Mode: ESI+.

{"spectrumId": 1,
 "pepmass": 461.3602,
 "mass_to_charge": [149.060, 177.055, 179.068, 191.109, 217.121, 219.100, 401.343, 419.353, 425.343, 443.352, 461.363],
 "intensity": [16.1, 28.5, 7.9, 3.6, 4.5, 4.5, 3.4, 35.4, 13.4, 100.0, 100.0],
 "annotation": ["C9H9O2+", "C10H9O3+", "", "", "C14H17O2+", "C13H15O3+", "", "C27H47O3+ loss of C2H2O", "C29H45O2+ loss of 2 H2O", "C29H47O3+ loss of H2O", "precursor"]}
Ion C29H49O4+, likely [M+H]+ of C29H48O4; structure open. Retention 4.5 min.
Possible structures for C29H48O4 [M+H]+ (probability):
  Cc1c(O)c(C)c(C(=O)O)c2c1CCC(C)(CCCC(C)CCCC(C)CCCC(C)C)O2 (6%)
  Cc1c(C)c2c(c(C(=O)O)c1O)CCC(C)(CCCC(C)CCCC(C)CCCC(C)C)O2 (5%)
  something else (89%)

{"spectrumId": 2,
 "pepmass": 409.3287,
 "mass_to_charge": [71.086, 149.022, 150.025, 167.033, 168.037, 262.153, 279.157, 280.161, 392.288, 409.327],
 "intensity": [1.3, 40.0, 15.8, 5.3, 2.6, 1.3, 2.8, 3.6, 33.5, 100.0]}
Ion formula probably C23H46NaO4+. Another ion of the same compound would help confirm this. Retention 4.1 min.

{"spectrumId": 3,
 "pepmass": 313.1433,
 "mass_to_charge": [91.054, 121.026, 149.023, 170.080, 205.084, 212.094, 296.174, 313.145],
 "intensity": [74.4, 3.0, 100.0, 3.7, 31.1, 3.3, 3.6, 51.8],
 "annotation": ["C7H7+", "", "C8H5O3+", "", "", "", "", "precursor"]}
Tentatively Benzyl butyl phthalate, CCCCOC(=O)c1ccccc1C(=O)OCc1ccccc1 or a related isomer (C19H20O4, [M+H]+). This spectrum alone may not be enough to confirm it. Retention 3.9 min.
Possible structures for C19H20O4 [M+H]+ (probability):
  Benzyl butyl phthalate, CCCCOC(=O)c1ccccc1C(=O)OCc1ccccc1 (54%)
  something else (46%)

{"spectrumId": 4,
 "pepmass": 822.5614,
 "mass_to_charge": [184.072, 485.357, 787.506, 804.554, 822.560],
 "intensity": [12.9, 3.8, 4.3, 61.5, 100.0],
 "annotation": ["C9H12O4+•", "C24H54O7P+", "", "C46H79NO8P+ loss of H2O", "precursor"]}
Likely the lipid PC 38:6;O (C46H80NO9P, [M+H]+). Retention 4.5 min.

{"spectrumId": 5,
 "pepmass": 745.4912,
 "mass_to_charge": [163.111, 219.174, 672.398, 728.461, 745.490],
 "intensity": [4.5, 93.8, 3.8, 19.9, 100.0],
 "annotation": ["C11H15O+", "C15H23O+", "C40H54N3O6+ loss of C4H11N", "C44H62N3O6+ loss of NH3", "precursor"]}
[M+NH4]+ of C44H61N3O6; best candidate, uncertain: CC(C)(C)c1cc(Cn2c(=O)n(Cc3cc(C(C)(C)C)c(O)c(C(C)(C)C)c3)c(=O)n(Cc3cc(C(C)(C)C)c(O)c(C(C)(C)C)c3)c2=O)ccc1O. Retention 4.3 min.
Possible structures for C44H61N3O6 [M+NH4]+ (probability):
  CC(C)(C)c1cc(Cn2c(=O)n(Cc3cc(C(C)(C)C)c(O)c(C(C)(C)C)c3)c(=O)n(Cc3cc(C(C)(C)C)c(O)c(C(C)(C)C)c3)c2=O)ccc1O (67%)
  something else (33%)

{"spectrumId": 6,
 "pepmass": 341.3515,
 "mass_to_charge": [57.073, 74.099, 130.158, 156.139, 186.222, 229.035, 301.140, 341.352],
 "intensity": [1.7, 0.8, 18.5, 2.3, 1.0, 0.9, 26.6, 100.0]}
Ion formula probably C21H45N2O+. Retention 3.9 min.

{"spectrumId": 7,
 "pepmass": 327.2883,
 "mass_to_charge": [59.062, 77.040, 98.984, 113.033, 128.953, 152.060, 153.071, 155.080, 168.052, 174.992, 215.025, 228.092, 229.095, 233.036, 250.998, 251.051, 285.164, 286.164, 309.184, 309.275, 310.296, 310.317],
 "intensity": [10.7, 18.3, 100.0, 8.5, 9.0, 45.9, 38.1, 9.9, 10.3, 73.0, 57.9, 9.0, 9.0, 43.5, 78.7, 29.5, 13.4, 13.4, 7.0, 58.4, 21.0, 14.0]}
Ion formula probably C20H39O3+. This spectrum alone may not be enough to confirm it. Retention 3.8 min.

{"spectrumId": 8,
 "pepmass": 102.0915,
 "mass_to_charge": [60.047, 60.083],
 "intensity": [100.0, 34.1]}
Ion formula probably C5H12NO+. Some main peaks are unassigned, so the spectrum may be mixed. Retention 3.9 min.

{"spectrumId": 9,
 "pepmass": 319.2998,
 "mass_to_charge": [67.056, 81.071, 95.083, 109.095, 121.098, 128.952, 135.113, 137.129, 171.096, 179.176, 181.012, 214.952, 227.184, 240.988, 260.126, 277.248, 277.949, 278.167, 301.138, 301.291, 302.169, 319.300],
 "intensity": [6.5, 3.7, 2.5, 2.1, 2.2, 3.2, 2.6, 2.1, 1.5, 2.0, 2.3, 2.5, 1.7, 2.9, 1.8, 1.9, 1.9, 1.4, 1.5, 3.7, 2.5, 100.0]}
Ion formula probably C22H39O+. Retention 3.9 min.

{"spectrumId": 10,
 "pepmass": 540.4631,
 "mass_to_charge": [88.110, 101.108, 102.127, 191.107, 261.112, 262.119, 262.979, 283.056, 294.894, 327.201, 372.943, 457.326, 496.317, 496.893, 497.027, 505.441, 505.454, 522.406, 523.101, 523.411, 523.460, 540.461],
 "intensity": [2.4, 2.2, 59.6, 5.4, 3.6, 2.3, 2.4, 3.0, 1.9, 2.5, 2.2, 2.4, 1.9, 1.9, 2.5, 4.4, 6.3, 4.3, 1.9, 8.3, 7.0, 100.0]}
Fragments with one fitting formula: 102.127 C6H16N+. Ranked ion formulas (unconfirmed): C32H62NO5+ (38% of fragment height). Retention 4.1 min.

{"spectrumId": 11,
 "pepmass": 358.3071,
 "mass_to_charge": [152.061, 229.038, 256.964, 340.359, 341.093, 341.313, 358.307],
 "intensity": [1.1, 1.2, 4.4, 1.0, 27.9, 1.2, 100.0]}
Ion formula probably C22H41NNaO+. Another ion of the same compound would help confirm this. Retention 3.9 min.

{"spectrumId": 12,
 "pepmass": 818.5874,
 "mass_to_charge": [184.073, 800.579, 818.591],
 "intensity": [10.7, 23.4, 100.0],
 "annotation": ["C5H15NO4P+", "C44H83NO9P+ loss of H2O", "precursor"]}
Ion formula probably C44H85NO10P+. Retention 4.3 min.

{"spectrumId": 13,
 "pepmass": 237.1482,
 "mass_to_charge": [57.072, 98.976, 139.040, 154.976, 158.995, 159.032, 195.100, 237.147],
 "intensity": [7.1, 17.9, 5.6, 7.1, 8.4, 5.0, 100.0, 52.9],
 "annotation": ["", "", "C7H7O3+ loss of C7H14", "", "", "", "C11H15O3+ loss of C3H6", "precursor"]}
Ion formula probably C14H21O3+. This spectrum alone may not be enough to confirm it. Retention 4.2 min.

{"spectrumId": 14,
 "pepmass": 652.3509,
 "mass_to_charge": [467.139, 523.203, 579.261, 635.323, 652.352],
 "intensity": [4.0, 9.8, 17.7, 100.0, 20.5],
 "annotation": ["", "C26H37O7P2+", "C30H45O7P2+ loss of C4H11N", "C34H53O7P2+ loss of NH3", "precursor"]}
Ion formula probably C34H56NO7P2+. Retention 3.8 min.

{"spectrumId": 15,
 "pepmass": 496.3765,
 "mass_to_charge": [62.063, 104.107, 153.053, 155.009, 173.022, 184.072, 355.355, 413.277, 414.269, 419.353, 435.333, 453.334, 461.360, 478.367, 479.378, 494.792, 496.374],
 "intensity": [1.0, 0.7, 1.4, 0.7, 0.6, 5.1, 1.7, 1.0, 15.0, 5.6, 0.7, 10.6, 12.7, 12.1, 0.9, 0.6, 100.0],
 "annotation": ["", "C5H14NO+", "C8H9O3+", "C3H8O5P+", "", "", "C23H47O2+", "", "", "", "", "C23H50O6P+ loss of C2H5N", "", "C25H53NO5P+ loss of H2O", "", "", "precursor"]}
Composition C25H55NO6P+; not identified further. Likely class: Glycerophospholipids. Retention 3.9 min.

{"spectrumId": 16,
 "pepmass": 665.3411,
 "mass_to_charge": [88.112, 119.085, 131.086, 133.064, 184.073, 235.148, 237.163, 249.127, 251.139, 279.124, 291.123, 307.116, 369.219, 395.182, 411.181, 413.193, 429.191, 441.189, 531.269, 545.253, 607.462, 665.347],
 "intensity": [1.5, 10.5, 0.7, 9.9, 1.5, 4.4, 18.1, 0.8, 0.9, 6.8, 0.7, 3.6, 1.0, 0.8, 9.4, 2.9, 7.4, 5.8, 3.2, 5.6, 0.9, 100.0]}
Fragments with one fitting formula: 119.085 C9H11+, 88.112 C5H14N+. Retention 4.4 min.

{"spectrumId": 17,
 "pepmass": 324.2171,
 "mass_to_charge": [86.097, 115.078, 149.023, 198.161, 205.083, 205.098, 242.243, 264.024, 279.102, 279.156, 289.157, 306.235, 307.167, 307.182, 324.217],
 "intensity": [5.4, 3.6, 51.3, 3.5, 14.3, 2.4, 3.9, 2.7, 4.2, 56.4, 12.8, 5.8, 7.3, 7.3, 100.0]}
Ion formula probably C18H30NO4+. A better scan would help confirm this. Retention 3.8 min.

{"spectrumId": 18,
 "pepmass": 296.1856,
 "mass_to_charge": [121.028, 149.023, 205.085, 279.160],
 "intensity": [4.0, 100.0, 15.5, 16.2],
 "annotation": ["", "C8H5O3+", "", "C16H23O4+ loss of NH3"]}
Tentatively Dibutyl phthalate, CCCCOC(=O)c1ccccc1C(=O)OCCCC or a related isomer (C16H22O4, [M+NH4]+). Retention 3.8 min.
Possible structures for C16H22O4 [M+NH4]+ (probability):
  Dibutyl phthalate, CCCCOC(=O)c1ccccc1C(=O)OCCCC (53%)
  Diisobutyl phthalate, CC(C)COC(=O)c1ccccc1C(=O)OCC(C)C (3%)
  something else (44%)

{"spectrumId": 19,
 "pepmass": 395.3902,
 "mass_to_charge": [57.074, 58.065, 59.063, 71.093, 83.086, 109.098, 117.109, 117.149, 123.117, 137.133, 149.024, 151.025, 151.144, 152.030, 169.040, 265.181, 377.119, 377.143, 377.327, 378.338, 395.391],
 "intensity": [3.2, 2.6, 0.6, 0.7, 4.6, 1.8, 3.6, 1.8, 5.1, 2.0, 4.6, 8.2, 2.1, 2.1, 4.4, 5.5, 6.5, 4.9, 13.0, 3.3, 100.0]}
Fragments with one fitting formula: 137.133 C10H17+, 123.117 C9H15+, 83.086 C6H11+, 58.065 C3H8N+. Retention 3.8 min.

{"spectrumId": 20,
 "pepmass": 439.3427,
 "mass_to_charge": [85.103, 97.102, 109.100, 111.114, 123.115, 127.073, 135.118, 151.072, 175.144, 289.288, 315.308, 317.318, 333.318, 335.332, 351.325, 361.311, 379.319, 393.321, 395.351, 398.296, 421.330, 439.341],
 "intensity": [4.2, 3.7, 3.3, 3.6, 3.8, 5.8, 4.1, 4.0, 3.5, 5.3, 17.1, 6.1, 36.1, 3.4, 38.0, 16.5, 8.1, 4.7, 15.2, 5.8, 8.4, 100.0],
 "annotation": ["", "C7H13+", "C8H13+", "", "", "", "", "", "", "C21H37+", "", "C23H41+", "", "C23H43O+", "C23H43O2+ loss of C3H4O3", "C24H41O2+ loss of C2H6O3", "C24H43O3+ loss of C2H4O2", "", "C25H47O3+ loss of CO2", "", "C26H45O4+ loss of H2O", "precursor"]}
Ion C26H47O5+, likely [M+H]+ of C26H46O5; structure open. A better scan would help confirm this. Retention 4.0 min.
Possible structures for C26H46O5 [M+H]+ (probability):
  CCCCCCCCCCCCCCCCCC=C1CC(CO)(COC(C)=O)OC1=O (40%)
  something else (60%)

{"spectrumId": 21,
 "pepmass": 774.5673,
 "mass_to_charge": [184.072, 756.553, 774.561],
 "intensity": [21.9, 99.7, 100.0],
 "annotation": ["C5H15NO4P+", "C42H79NO8P+ loss of H2O", "precursor"]}
Likely the lipid PC 34:2;O (C42H80NO9P, [M+H]+). Retention 4.4 min.

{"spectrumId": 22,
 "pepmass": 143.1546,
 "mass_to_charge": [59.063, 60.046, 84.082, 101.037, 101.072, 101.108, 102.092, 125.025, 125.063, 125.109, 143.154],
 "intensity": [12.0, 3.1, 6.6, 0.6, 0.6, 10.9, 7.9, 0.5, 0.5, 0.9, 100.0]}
Ion formula probably C8H19N2+. This spectrum alone may not be enough to confirm it. Retention 3.8 min.

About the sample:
Sample origin: Mus musculus
Study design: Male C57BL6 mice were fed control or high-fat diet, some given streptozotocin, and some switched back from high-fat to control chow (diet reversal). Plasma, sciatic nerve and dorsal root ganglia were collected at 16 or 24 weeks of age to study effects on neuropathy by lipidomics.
Material: plasma
Time: 16 weeks of age
Treatment: high-fat diet
Strain: C57BL/6
Title: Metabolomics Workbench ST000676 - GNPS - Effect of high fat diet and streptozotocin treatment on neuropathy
Tags: Metabolomics Workbench, ST000676, MS analysis
